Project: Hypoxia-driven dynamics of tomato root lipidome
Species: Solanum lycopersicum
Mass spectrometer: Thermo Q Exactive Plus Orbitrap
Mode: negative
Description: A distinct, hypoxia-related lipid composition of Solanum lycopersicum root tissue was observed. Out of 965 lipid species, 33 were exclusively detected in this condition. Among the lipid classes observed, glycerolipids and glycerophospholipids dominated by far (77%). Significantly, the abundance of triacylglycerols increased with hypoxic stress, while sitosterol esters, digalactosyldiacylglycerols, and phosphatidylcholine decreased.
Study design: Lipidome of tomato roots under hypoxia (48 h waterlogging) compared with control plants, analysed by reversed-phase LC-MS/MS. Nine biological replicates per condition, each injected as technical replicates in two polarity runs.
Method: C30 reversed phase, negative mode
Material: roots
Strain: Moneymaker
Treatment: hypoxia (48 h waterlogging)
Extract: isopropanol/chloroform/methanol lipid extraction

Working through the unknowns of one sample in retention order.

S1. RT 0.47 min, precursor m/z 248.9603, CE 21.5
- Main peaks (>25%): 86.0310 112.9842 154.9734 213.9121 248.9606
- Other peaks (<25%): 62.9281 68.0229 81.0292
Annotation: Reads as inorganic or metal-containing ion. Estimated probability 0.65.

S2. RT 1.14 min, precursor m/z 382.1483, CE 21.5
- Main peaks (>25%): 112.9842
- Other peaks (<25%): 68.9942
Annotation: Best ion formula, uncertain: C16H25NNaO8-. Another ion of the same compound would help confirm this.

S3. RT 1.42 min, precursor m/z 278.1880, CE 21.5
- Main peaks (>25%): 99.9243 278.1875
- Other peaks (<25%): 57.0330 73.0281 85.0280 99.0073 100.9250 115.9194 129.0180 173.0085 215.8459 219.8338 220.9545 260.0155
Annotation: Best ion formula, uncertain: C14H29O3S-. What was isolated is the M+1 isotope of that ion. The spectrum may be mixed.
